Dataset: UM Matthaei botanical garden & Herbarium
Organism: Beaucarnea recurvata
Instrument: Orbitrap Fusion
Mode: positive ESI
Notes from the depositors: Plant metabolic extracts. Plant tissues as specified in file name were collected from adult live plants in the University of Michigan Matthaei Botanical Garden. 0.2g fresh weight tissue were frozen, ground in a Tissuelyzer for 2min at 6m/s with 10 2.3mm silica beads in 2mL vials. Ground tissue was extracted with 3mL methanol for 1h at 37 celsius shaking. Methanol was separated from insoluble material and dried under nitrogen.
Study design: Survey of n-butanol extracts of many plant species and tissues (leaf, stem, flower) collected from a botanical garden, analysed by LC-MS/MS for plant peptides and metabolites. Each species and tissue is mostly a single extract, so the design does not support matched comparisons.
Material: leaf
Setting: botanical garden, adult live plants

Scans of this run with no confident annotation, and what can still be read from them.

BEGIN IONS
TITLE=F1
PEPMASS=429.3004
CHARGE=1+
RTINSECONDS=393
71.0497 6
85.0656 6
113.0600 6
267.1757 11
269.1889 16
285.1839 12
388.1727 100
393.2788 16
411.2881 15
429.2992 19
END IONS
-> Best ion formula, uncertain: C27H41O4+. Possibly formed in the source. Much of the strong signal is not assigned to this ion.

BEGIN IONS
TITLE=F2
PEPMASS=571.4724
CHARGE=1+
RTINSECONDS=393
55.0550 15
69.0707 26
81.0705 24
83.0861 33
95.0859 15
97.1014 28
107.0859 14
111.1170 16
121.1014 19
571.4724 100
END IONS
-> Best ion formula, uncertain: C37H63O4+.
Peak assignments: 571.4724 C37H63O4+ precursor; 121.1014 C9H13+; 111.1170 C8H15+; 107.0859 C8H11+; 97.1014 C7H13+; 95.0859 C7H11+; 83.0861 C6H11+; 81.0705 C6H9+; 69.0707 C5H9+; 55.0550 C4H7+

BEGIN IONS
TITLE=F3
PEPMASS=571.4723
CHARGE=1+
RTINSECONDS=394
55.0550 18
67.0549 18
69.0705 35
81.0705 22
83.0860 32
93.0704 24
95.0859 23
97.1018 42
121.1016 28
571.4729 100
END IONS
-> Best ion formula, uncertain: C37H63O4+.
Peak assignments: 571.4729 C37H63O4+ precursor; 121.1016 C9H13+; 97.1018 C7H13+; 95.0859 C7H11+; 93.0704 C7H9+; 83.0860 C6H11+; 81.0705 C6H9+; 69.0705 C5H9+; 67.0549 C5H7+; 55.0550 C4H7+

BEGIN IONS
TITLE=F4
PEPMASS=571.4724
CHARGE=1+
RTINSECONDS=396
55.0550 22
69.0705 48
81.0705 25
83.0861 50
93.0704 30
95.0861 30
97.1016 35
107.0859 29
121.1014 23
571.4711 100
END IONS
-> Best ion formula, uncertain: C37H63O4+.
Peak assignments: 571.4711 C37H63O4+ precursor; 121.1014 C9H13+; 107.0859 C8H11+; 97.1016 C7H13+; 95.0861 C7H11+; 93.0704 C7H9+; 83.0861 C6H11+; 81.0705 C6H9+; 69.0705 C5H9+; 55.0550 C4H7+

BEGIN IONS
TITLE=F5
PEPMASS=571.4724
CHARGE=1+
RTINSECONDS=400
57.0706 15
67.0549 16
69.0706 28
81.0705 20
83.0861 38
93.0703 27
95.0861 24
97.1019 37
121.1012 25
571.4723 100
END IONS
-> Best ion formula, uncertain: C37H63O4+.
Peak assignments: 571.4723 C37H63O4+ precursor; 121.1012 C9H13+; 97.1019 C7H13+; 95.0861 C7H11+; 93.0703 C7H9+; 83.0861 C6H11+; 81.0705 C6H9+; 69.0706 C5H9+; 67.0549 C5H7+; 57.0706 C4H9+

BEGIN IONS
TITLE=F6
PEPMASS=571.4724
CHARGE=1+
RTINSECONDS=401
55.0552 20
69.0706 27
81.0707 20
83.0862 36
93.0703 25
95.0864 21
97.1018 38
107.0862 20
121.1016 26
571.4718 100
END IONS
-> Best ion formula, uncertain: C37H63O4+.
Peak assignments: 571.4718 C37H63O4+ precursor; 121.1016 C9H13+; 107.0862 C8H11+; 97.1018 C7H13+; 95.0864 C7H11+; 93.0703 C7H9+; 83.0862 C6H11+; 81.0707 C6H9+; 69.0706 C5H9+; 55.0552 C4H7+

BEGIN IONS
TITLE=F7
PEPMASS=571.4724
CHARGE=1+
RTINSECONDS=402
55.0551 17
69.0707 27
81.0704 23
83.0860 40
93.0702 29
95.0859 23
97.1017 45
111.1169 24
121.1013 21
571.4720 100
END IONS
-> Best ion formula, uncertain: C37H63O4+.
Peak assignments: 571.4720 C37H63O4+ precursor; 121.1013 C9H13+; 111.1169 C8H15+; 97.1017 C7H13+; 95.0859 C7H11+; 93.0702 C7H9+; 83.0860 C6H11+; 81.0704 C6H9+; 69.0707 C5H9+; 55.0551 C4H7+

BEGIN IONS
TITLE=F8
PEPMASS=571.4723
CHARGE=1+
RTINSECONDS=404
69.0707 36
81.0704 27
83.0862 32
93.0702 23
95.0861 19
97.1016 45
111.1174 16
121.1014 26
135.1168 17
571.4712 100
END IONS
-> Best ion formula, uncertain: C37H63O4+.
Peak assignments: 571.4712 C37H63O4+ precursor; 135.1168 C10H15+; 121.1014 C9H13+; 111.1174 C8H15+; 97.1016 C7H13+; 95.0861 C7H11+; 93.0702 C7H9+; 83.0862 C6H11+; 81.0704 C6H9+; 69.0707 C5H9+

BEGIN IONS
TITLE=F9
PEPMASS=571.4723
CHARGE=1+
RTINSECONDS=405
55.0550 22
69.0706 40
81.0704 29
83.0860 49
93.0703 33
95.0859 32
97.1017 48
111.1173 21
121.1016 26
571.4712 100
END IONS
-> Best ion formula, uncertain: C37H63O4+.
Peak assignments: 571.4712 C37H63O4+ precursor; 121.1016 C9H13+; 111.1173 C8H15+; 97.1017 C7H13+; 95.0859 C7H11+; 93.0703 C7H9+; 83.0860 C6H11+; 81.0704 C6H9+; 69.0706 C5H9+; 55.0550 C4H7+

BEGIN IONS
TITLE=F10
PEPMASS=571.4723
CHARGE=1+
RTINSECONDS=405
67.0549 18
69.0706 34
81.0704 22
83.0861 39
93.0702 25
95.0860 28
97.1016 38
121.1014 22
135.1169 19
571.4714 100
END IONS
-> Best ion formula, uncertain: C37H63O4+.
Peak assignments: 571.4714 C37H63O4+ precursor; 135.1169 C10H15+; 121.1014 C9H13+; 97.1016 C7H13+; 95.0860 C7H11+; 93.0702 C7H9+; 83.0861 C6H11+; 81.0704 C6H9+; 69.0706 C5H9+; 67.0549 C5H7+

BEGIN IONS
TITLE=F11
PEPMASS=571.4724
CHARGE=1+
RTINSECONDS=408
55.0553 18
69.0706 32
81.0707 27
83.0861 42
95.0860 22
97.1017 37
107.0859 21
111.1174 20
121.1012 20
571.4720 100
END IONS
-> Best ion formula, uncertain: C37H63O4+.
Peak assignments: 571.4720 C37H63O4+ precursor; 121.1012 C9H13+; 111.1174 C8H15+; 107.0859 C8H11+; 97.1017 C7H13+; 95.0860 C7H11+; 83.0861 C6H11+; 81.0707 C6H9+; 69.0706 C5H9+; 55.0553 C4H7+

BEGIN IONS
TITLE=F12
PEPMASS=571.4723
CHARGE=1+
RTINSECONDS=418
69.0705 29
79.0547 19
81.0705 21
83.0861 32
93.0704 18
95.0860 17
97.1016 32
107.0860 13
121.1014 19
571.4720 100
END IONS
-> Best ion formula, uncertain: C37H63O4+.
Peak assignments: 571.4720 C37H63O4+ precursor; 121.1014 C9H13+; 107.0860 C8H11+; 97.1016 C7H13+; 95.0860 C7H11+; 93.0704 C7H9+; 83.0861 C6H11+; 81.0705 C6H9+; 79.0547 C6H7+; 69.0705 C5H9+

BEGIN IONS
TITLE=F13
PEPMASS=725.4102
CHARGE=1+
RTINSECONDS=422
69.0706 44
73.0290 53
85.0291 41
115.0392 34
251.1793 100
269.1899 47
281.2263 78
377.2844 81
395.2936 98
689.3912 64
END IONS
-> C38H61O13+; most likely C38H60O13 as [M+H]+. No structure assigned. Confidence 0.80.
Peak assignments: 689.3912 C38H57O11+ (loss of 2 H2O); 395.2936 C27H39O2+; 377.2844 C27H37O+; 281.2263 C21H29+; 269.1899 C19H25O+; 251.1793 C19H23+; 115.0392 C5H7O3+; 85.0291 C4H5O2+; 73.0290 C3H5O2+; 69.0706 C5H9+

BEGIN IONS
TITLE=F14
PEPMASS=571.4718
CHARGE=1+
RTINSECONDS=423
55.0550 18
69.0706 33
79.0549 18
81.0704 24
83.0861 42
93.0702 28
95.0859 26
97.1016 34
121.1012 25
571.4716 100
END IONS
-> Best ion formula, uncertain: C37H63O4+.
Peak assignments: 571.4716 C37H63O4+ precursor; 121.1012 C9H13+; 97.1016 C7H13+; 95.0859 C7H11+; 93.0702 C7H9+; 83.0861 C6H11+; 81.0704 C6H9+; 79.0549 C6H7+; 69.0706 C5H9+; 55.0550 C4H7+

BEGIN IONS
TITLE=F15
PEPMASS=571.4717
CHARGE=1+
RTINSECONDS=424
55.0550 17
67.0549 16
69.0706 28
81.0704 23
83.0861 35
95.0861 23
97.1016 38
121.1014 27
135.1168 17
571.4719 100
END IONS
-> Best ion formula, uncertain: C37H63O4+.
Peak assignments: 571.4719 C37H63O4+ precursor; 135.1168 C10H15+; 121.1014 C9H13+; 97.1016 C7H13+; 95.0861 C7H11+; 83.0861 C6H11+; 81.0704 C6H9+; 69.0706 C5H9+; 67.0549 C5H7+; 55.0550 C4H7+

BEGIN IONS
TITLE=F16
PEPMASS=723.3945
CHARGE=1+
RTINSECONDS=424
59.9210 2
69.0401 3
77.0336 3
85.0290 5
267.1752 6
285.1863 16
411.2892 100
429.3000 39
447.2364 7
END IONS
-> Best ion formula, uncertain: C38H59O13+. Class: Steroids and steroid derivatives. Confidence 0.83.
Peak assignments: 447.2364 C25H35O7+; 429.3000 C27H41O4+; 411.2892 C27H39O3+; 285.1863 C19H25O2+; 267.1752 C19H23O+; 85.0290 C4H5O2+
Candidates for C38H60O14 [M+H-H2O]+, with the chance of each: CC1CCC2(OC1)OC1CC3C4C(O)C=C5CC(OC6OC(CO)C(OC7OC(CO)C(O)C7O)C(O)C6O)CCC5(C)C4CCC3(C)C1(O)C2C, p=13%; not listed, p=87%

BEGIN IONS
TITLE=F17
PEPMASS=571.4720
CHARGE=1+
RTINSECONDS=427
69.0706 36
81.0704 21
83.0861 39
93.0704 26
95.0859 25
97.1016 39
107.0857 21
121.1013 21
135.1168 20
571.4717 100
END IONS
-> Best ion formula, uncertain: C37H63O4+.
Peak assignments: 571.4717 C37H63O4+ precursor; 135.1168 C10H15+; 121.1013 C9H13+; 107.0857 C8H11+; 97.1016 C7H13+; 95.0859 C7H11+; 93.0704 C7H9+; 83.0861 C6H11+; 81.0704 C6H9+; 69.0706 C5H9+

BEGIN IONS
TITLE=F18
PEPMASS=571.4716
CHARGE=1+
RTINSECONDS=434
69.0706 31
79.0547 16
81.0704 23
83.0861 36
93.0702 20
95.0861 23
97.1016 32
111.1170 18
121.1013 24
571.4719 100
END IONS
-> Best ion formula, uncertain: C37H63O4+.
Peak assignments: 571.4719 C37H63O4+ precursor; 121.1013 C9H13+; 111.1170 C8H15+; 97.1016 C7H13+; 95.0861 C7H11+; 93.0702 C7H9+; 83.0861 C6H11+; 81.0704 C6H9+; 79.0547 C6H7+; 69.0706 C5H9+

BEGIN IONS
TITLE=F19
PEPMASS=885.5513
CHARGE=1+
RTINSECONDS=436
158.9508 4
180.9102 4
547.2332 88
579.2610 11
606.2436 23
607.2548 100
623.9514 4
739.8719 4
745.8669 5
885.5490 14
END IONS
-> Tentatively Pheophytin-b, C=Cc1c(C)c2cc3nc(c4c5[nH]c(cc6nc(cc1[nH]2)C(C=O)=C6CC)c(C)c5C(=O)C4C(=O)OC)C(CCC(=O)OCC=C(C)CCCC(C)CCCC(C)CCCC(C)C)C3C or a related isomer (C55H72N4O6, [M+H]+). Confidence 0.65.
Peak assignments: 885.5490 C55H73N4O6+ precursor; 607.2548 C35H35N4O6+; 579.2610 C34H35N4O5+; 547.2332 C33H31N4O4+
Candidates for C55H72N4O6 [M+H]+, with the chance of each: Pheophytin-b, C=Cc1c(C)c2cc3nc(c4c5[nH]c(cc6nc(cc1[nH]2)C(C=O)=C6CC)c(C)c5C(=O)C4C(=O)OC)C(CCC(=O)OCC=C(C)CCCC(C)CCCC(C)CCCC(C)C)C3C, p=65%; not listed, p=35%

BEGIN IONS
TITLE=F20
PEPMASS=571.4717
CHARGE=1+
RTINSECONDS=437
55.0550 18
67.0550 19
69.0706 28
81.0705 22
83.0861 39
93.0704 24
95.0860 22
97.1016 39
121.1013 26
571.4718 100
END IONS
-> Best ion formula, uncertain: C37H63O4+.
Peak assignments: 571.4718 C37H63O4+ precursor; 121.1013 C9H13+; 97.1016 C7H13+; 95.0860 C7H11+; 93.0704 C7H9+; 83.0861 C6H11+; 81.0705 C6H9+; 69.0706 C5H9+; 67.0550 C5H7+; 55.0550 C4H7+

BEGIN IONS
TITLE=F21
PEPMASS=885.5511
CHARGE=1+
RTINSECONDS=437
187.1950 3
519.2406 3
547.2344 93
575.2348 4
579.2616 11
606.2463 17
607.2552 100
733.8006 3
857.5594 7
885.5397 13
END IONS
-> Tentatively Pheophytin-b, C=Cc1c(C)c2cc3nc(c4c5[nH]c(cc6nc(cc1[nH]2)C(C=O)=C6CC)c(C)c5C(=O)C4C(=O)OC)C(CCC(=O)OCC=C(C)CCCC(C)CCCC(C)CCCC(C)C)C3C or a related isomer (C55H72N4O6, [M+H]+). Class: Tetrapyrroles and derivatives. Confidence 0.67.
Peak assignments: 857.5594 C54H73N4O5+ (loss of CO); 607.2552 C35H35N4O6+; 606.2463 C35H34N4O6+•; 579.2616 C34H35N4O5+; 547.2344 C33H31N4O4+
Candidates for C55H72N4O6 [M+H]+, with the chance of each: Pheophytin-b, C=Cc1c(C)c2cc3nc(c4c5[nH]c(cc6nc(cc1[nH]2)C(C=O)=C6CC)c(C)c5C(=O)C4C(=O)OC)C(CCC(=O)OCC=C(C)CCCC(C)CCCC(C)CCCC(C)C)C3C, p=67%; not listed, p=33%

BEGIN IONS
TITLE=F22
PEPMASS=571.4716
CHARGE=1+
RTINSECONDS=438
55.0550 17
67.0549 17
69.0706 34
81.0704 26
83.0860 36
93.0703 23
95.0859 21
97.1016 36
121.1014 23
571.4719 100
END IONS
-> Best ion formula, uncertain: C37H63O4+.
Peak assignments: 571.4719 C37H63O4+ precursor; 121.1014 C9H13+; 97.1016 C7H13+; 95.0859 C7H11+; 93.0703 C7H9+; 83.0860 C6H11+; 81.0704 C6H9+; 69.0706 C5H9+; 67.0549 C5H7+; 55.0550 C4H7+

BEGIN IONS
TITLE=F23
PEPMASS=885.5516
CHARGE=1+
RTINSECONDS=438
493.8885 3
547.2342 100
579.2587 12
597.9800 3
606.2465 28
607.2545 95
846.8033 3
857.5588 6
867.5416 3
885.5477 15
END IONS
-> Tentatively Pheophytin-b, C=Cc1c(C)c2cc3nc(c4c5[nH]c(cc6nc(cc1[nH]2)C(C=O)=C6CC)c(C)c5C(=O)C4C(=O)OC)C(CCC(=O)OCC=C(C)CCCC(C)CCCC(C)CCCC(C)C)C3C or a related isomer (C55H72N4O6, [M+H]+). Confidence 0.66.
Peak assignments: 885.5477 C55H73N4O6+ precursor; 857.5588 C54H73N4O5+ (loss of CO); 607.2545 C35H35N4O6+; 606.2465 C35H34N4O6+•; 579.2587 C34H35N4O5+; 547.2342 C33H31N4O4+
Candidates for C55H72N4O6 [M+H]+, with the chance of each: Pheophytin-b, C=Cc1c(C)c2cc3nc(c4c5[nH]c(cc6nc(cc1[nH]2)C(C=O)=C6CC)c(C)c5C(=O)C4C(=O)OC)C(CCC(=O)OCC=C(C)CCCC(C)CCCC(C)CCCC(C)C)C3C, p=66%; not listed, p=34%

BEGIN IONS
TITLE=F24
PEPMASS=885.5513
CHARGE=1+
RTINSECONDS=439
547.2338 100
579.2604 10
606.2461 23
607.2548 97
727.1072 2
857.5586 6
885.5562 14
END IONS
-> Tentatively Pheophytin-b, C=Cc1c(C)c2cc3nc(c4c5[nH]c(cc6nc(cc1[nH]2)C(C=O)=C6CC)c(C)c5C(=O)C4C(=O)OC)C(CCC(=O)OCC=C(C)CCCC(C)CCCC(C)CCCC(C)C)C3C or a related isomer (C55H72N4O6, [M+H]+). Confidence 0.66.
Peak assignments: 885.5562 C55H73N4O6+ precursor; 857.5586 C54H73N4O5+ (loss of CO); 607.2548 C35H35N4O6+; 606.2461 C35H34N4O6+•; 579.2604 C34H35N4O5+; 547.2338 C33H31N4O4+
Candidates for C55H72N4O6 [M+H]+, with the chance of each: Pheophytin-b, C=Cc1c(C)c2cc3nc(c4c5[nH]c(cc6nc(cc1[nH]2)C(C=O)=C6CC)c(C)c5C(=O)C4C(=O)OC)C(CCC(=O)OCC=C(C)CCCC(C)CCCC(C)CCCC(C)C)C3C, p=66%; not listed, p=34%

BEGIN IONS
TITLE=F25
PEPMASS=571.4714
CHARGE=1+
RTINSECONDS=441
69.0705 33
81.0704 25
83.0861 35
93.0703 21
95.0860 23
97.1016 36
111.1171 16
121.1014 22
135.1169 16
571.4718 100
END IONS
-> Best ion formula, uncertain: C37H63O4+.
Peak assignments: 571.4718 C37H63O4+ precursor; 135.1169 C10H15+; 121.1014 C9H13+; 111.1171 C8H15+; 97.1016 C7H13+; 95.0860 C7H11+; 93.0703 C7H9+; 83.0861 C6H11+; 81.0704 C6H9+; 69.0705 C5H9+

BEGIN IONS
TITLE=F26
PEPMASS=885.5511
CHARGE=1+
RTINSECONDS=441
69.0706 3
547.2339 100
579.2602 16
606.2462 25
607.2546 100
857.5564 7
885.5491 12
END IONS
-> Tentatively Pheophytin-b, C=Cc1c(C)c2cc3nc(c4c5[nH]c(cc6nc(cc1[nH]2)C(C=O)=C6CC)c(C)c5C(=O)C4C(=O)OC)C(CCC(=O)OCC=C(C)CCCC(C)CCCC(C)CCCC(C)C)C3C or a related isomer (C55H72N4O6, [M+H]+). Confidence 0.67.
Peak assignments: 885.5491 C55H73N4O6+ precursor; 857.5564 C54H73N4O5+ (loss of CO); 607.2546 C35H35N4O6+; 606.2462 C35H34N4O6+•; 579.2602 C34H35N4O5+; 547.2339 C33H31N4O4+
Candidates for C55H72N4O6 [M+H]+, with the chance of each: Pheophytin-b, C=Cc1c(C)c2cc3nc(c4c5[nH]c(cc6nc(cc1[nH]2)C(C=O)=C6CC)c(C)c5C(=O)C4C(=O)OC)C(CCC(=O)OCC=C(C)CCCC(C)CCCC(C)CCCC(C)C)C3C, p=67%; not listed, p=33%

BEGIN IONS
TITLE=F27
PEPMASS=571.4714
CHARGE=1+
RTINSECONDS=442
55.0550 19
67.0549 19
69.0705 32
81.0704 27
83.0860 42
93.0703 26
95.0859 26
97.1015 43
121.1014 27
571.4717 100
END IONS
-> Best ion formula, uncertain: C37H63O4+.
Peak assignments: 571.4717 C37H63O4+ precursor; 121.1014 C9H13+; 97.1015 C7H13+; 95.0859 C7H11+; 93.0703 C7H9+; 83.0860 C6H11+; 81.0704 C6H9+; 69.0705 C5H9+; 67.0549 C5H7+; 55.0550 C4H7+

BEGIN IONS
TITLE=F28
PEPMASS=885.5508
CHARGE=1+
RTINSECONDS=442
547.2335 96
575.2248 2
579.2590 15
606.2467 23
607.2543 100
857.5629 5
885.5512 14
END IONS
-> Tentatively Pheophytin-b, C=Cc1c(C)c2cc3nc(c4c5[nH]c(cc6nc(cc1[nH]2)C(C=O)=C6CC)c(C)c5C(=O)C4C(=O)OC)C(CCC(=O)OCC=C(C)CCCC(C)CCCC(C)CCCC(C)C)C3C or a related isomer (C55H72N4O6, [M+H]+). Confidence 0.67.
Peak assignments: 885.5512 C55H73N4O6+ precursor; 857.5629 C54H73N4O5+ (loss of CO); 607.2543 C35H35N4O6+; 606.2467 C35H34N4O6+•; 579.2590 C34H35N4O5+; 547.2335 C33H31N4O4+
Candidates for C55H72N4O6 [M+H]+, with the chance of each: Pheophytin-b, C=Cc1c(C)c2cc3nc(c4c5[nH]c(cc6nc(cc1[nH]2)C(C=O)=C6CC)c(C)c5C(=O)C4C(=O)OC)C(CCC(=O)OCC=C(C)CCCC(C)CCCC(C)CCCC(C)C)C3C, p=67%; not listed, p=33%

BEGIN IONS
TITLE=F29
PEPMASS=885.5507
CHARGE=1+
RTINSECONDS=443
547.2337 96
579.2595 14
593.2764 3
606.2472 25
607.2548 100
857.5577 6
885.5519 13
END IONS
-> Tentatively Pheophytin-b, C=Cc1c(C)c2cc3nc(c4c5[nH]c(cc6nc(cc1[nH]2)C(C=O)=C6CC)c(C)c5C(=O)C4C(=O)OC)C(CCC(=O)OCC=C(C)CCCC(C)CCCC(C)CCCC(C)C)C3C or a related isomer (C55H72N4O6, [M+H]+). Class: Tetrapyrroles and derivatives. Confidence 0.67.
Peak assignments: 885.5519 C55H73N4O6+ precursor; 857.5577 C54H73N4O5+ (loss of CO); 607.2548 C35H35N4O6+; 606.2472 C35H34N4O6+•; 579.2595 C34H35N4O5+; 547.2337 C33H31N4O4+
Candidates for C55H72N4O6 [M+H]+, with the chance of each: Pheophytin-b, C=Cc1c(C)c2cc3nc(c4c5[nH]c(cc6nc(cc1[nH]2)C(C=O)=C6CC)c(C)c5C(=O)C4C(=O)OC)C(CCC(=O)OCC=C(C)CCCC(C)CCCC(C)CCCC(C)C)C3C, p=67%; not listed, p=33%

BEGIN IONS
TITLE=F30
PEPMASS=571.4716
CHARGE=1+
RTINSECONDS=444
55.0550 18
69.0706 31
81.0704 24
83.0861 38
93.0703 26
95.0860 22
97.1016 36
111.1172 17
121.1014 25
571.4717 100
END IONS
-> Best ion formula, uncertain: C37H63O4+.
Peak assignments: 571.4717 C37H63O4+ precursor; 121.1014 C9H13+; 111.1172 C8H15+; 97.1016 C7H13+; 95.0860 C7H11+; 93.0703 C7H9+; 83.0861 C6H11+; 81.0704 C6H9+; 69.0706 C5H9+; 55.0550 C4H7+

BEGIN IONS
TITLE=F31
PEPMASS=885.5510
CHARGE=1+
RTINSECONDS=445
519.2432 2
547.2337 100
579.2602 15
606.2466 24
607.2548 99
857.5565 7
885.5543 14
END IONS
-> Tentatively Pheophytin-b, C=Cc1c(C)c2cc3nc(c4c5[nH]c(cc6nc(cc1[nH]2)C(C=O)=C6CC)c(C)c5C(=O)C4C(=O)OC)C(CCC(=O)OCC=C(C)CCCC(C)CCCC(C)CCCC(C)C)C3C or a related isomer (C55H72N4O6, [M+H]+). Confidence 0.67.
Peak assignments: 885.5543 C55H73N4O6+ precursor; 857.5565 C54H73N4O5+ (loss of CO); 607.2548 C35H35N4O6+; 606.2466 C35H34N4O6+•; 579.2602 C34H35N4O5+; 547.2337 C33H31N4O4+
Candidates for C55H72N4O6 [M+H]+, with the chance of each: Pheophytin-b, C=Cc1c(C)c2cc3nc(c4c5[nH]c(cc6nc(cc1[nH]2)C(C=O)=C6CC)c(C)c5C(=O)C4C(=O)OC)C(CCC(=O)OCC=C(C)CCCC(C)CCCC(C)CCCC(C)C)C3C, p=67%; not listed, p=33%

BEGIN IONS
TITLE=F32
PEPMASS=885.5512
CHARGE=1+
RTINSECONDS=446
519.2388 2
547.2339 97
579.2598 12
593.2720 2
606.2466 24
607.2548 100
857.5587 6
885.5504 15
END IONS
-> Tentatively Pheophytin-b, C=Cc1c(C)c2cc3nc(c4c5[nH]c(cc6nc(cc1[nH]2)C(C=O)=C6CC)c(C)c5C(=O)C4C(=O)OC)C(CCC(=O)OCC=C(C)CCCC(C)CCCC(C)CCCC(C)C)C3C or a related isomer (C55H72N4O6, [M+H]+). Confidence 0.67.
Peak assignments: 885.5504 C55H73N4O6+ precursor; 857.5587 C54H73N4O5+ (loss of CO); 607.2548 C35H35N4O6+; 606.2466 C35H34N4O6+•; 579.2598 C34H35N4O5+; 547.2339 C33H31N4O4+
Candidates for C55H72N4O6 [M+H]+, with the chance of each: Pheophytin-b, C=Cc1c(C)c2cc3nc(c4c5[nH]c(cc6nc(cc1[nH]2)C(C=O)=C6CC)c(C)c5C(=O)C4C(=O)OC)C(CCC(=O)OCC=C(C)CCCC(C)CCCC(C)CCCC(C)C)C3C, p=67%; not listed, p=33%

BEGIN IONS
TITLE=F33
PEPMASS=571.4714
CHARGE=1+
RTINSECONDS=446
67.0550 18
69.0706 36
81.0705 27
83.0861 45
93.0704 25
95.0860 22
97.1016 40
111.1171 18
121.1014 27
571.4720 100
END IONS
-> Best ion formula, uncertain: C37H63O4+.
Peak assignments: 571.4720 C37H63O4+ precursor; 121.1014 C9H13+; 111.1171 C8H15+; 97.1016 C7H13+; 95.0860 C7H11+; 93.0704 C7H9+; 83.0861 C6H11+; 81.0705 C6H9+; 69.0706 C5H9+; 67.0550 C5H7+

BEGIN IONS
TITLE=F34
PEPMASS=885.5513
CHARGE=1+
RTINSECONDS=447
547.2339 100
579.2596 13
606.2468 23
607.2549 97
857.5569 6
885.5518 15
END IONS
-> Tentatively Pheophytin-b, C=Cc1c(C)c2cc3nc(c4c5[nH]c(cc6nc(cc1[nH]2)C(C=O)=C6CC)c(C)c5C(=O)C4C(=O)OC)C(CCC(=O)OCC=C(C)CCCC(C)CCCC(C)CCCC(C)C)C3C or a related isomer (C55H72N4O6, [M+H]+). Confidence 0.67.
Peak assignments: 885.5518 C55H73N4O6+ precursor; 857.5569 C54H73N4O5+ (loss of CO); 607.2549 C35H35N4O6+; 606.2468 C35H34N4O6+•; 579.2596 C34H35N4O5+; 547.2339 C33H31N4O4+
Candidates for C55H72N4O6 [M+H]+, with the chance of each: Pheophytin-b, C=Cc1c(C)c2cc3nc(c4c5[nH]c(cc6nc(cc1[nH]2)C(C=O)=C6CC)c(C)c5C(=O)C4C(=O)OC)C(CCC(=O)OCC=C(C)CCCC(C)CCCC(C)CCCC(C)C)C3C, p=67%; not listed, p=33%
